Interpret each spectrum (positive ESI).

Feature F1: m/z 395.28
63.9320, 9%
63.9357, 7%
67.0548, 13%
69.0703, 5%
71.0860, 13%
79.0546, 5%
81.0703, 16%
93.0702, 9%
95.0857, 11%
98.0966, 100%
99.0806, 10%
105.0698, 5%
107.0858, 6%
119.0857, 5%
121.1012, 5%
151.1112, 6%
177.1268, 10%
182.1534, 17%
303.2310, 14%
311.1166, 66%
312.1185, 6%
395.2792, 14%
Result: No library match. No confident formula. Fragments with one fitting formula: 119.0857 C9H11+, 107.0858 C8H11+, 99.0806 C6H11O+, 98.0966 C6H12N+, 95.0857 C7H11+, 93.0702 C7H9+, 81.0703 C6H9+, 71.0860 C5H11+, 69.0703 C5H9+, 67.0548 C5H7+. Retention time: 258 s.

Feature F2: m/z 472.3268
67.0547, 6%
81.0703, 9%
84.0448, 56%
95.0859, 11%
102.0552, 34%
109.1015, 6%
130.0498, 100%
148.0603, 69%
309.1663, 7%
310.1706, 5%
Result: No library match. No confident formula. Fragments with one fitting formula: 130.0498 C5H8NO3+, 109.1015 C8H13+, 102.0552 C4H8NO2+, 95.0859 C7H11+, 84.0448 C4H6NO+, 81.0703 C6H9+, 67.0547 C5H7+. Commonly read as 84.0448 (glutamate or glutamine fragment), though other structures fit. Retention time: 260 s.

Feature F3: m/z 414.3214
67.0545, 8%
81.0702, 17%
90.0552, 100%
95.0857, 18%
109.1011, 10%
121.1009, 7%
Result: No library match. No confident formula. Fragments with one fitting formula: 109.1011 C8H13+, 95.0857 C7H11+, 90.0552 C3H8NO2+, 81.0702 C6H9+, 67.0545 C5H7+. Retention time: 262 s.

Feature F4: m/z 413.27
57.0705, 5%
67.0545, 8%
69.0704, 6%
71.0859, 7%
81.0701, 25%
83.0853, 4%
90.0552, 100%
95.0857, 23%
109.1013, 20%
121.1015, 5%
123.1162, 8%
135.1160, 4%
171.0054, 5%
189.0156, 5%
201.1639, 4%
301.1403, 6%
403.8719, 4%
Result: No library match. No confident formula. Fragments with one fitting formula: 109.1013 C8H13+, 95.0857 C7H11+, 90.0552 C3H8NO2+, 81.0701 C6H9+, 71.0859 C5H11+, 69.0704 C5H9+, 67.0545 C5H7+. Retention time: 263 s.

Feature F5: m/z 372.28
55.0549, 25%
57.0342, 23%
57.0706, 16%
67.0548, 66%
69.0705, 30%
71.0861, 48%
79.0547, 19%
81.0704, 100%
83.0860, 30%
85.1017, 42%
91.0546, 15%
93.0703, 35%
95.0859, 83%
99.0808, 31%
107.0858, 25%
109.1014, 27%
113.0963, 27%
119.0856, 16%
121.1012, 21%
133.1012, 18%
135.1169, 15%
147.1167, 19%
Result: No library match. No confident formula. Fragments with one fitting formula: 147.1167 C11H15+, 133.1012 C10H13+, 119.0856 C9H11+, 113.0963 C7H13O+, 109.1014 C8H13+, 107.0858 C8H11+, 99.0808 C6H11O+, 95.0859 C7H11+, 93.0703 C7H9+, 91.0546 C7H7+, 85.1017 C6H13+, 83.0860 C6H11+, 81.0704 C6H9+, 79.0547 C6H7+, 71.0861 C5H11+, 69.0705 C5H9+, 67.0548 C5H7+. Commonly read as 91.0546 (benzyl or tropylium), though other structures fit. Retention time: 272 s.

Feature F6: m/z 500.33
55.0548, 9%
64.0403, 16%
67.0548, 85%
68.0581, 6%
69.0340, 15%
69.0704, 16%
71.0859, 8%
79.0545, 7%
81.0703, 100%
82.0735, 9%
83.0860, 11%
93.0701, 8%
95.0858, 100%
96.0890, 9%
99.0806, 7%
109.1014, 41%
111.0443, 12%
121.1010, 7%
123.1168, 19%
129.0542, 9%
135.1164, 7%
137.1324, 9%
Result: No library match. No confident formula. Fragments with one fitting formula: 137.1324 C10H17+, 111.0443 C6H7O2+, 109.1014 C8H13+, 99.0806 C6H11O+, 95.0858 C7H11+, 93.0701 C7H9+, 83.0860 C6H11+, 81.0703 C6H9+, 79.0545 C6H7+, 71.0859 C5H11+, 69.0704 C5H9+, 69.0340 C4H5O+, 67.0548 C5H7+, 55.0548 C4H7+. Retention time: 284 s.

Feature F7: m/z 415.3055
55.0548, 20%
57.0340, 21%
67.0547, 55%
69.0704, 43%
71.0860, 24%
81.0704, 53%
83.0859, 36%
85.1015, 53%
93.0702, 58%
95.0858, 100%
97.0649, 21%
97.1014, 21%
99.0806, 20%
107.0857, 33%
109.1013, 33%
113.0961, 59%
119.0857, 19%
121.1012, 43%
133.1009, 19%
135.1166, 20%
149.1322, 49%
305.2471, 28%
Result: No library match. No confident formula. Fragments with one fitting formula: 149.1322 C11H17+, 133.1009 C10H13+, 119.0857 C9H11+, 113.0961 C7H13O+, 109.1013 C8H13+, 107.0857 C8H11+, 99.0806 C6H11O+, 97.1014 C7H13+, 97.0649 C6H9O+, 95.0858 C7H11+, 93.0702 C7H9+, 85.1015 C6H13+, 83.0859 C6H11+, 81.0704 C6H9+, 71.0860 C5H11+, 69.0704 C5H9+, 67.0547 C5H7+, 57.0340 C3H5O+, 55.0548 C4H7+. Retention time: 285 s.

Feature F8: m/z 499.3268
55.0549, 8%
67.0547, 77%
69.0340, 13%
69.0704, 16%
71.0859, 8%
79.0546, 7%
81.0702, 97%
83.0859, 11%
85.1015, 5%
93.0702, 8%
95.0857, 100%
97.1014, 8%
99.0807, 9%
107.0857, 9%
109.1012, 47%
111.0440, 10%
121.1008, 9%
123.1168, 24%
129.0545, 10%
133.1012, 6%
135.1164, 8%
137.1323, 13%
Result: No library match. No confident formula. Fragments with one fitting formula: 137.1323 C10H17+, 133.1012 C10H13+, 129.0545 C6H9O3+, 111.0440 C6H7O2+, 109.1012 C8H13+, 107.0857 C8H11+, 99.0807 C6H11O+, 97.1014 C7H13+, 95.0857 C7H11+, 93.0702 C7H9+, 85.1015 C6H13+, 83.0859 C6H11+, 81.0702 C6H9+, 79.0546 C6H7+, 71.0859 C5H11+, 69.0704 C5H9+, 69.0340 C4H5O+, 67.0547 C5H7+, 55.0549 C4H7+. Retention time: 287 s.

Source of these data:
Organism or sample type: Euphorbiaceae
Instrument: Q-Exactive Plus
Preparation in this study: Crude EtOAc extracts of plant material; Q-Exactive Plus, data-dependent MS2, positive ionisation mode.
Sample: extract: ethyl acetate; material: plant crude extract; method: Q-Exactive Plus, ddMS2, positive mode; setting: New Caledonia
Study: New Caledonian Euphorbiaceae part1
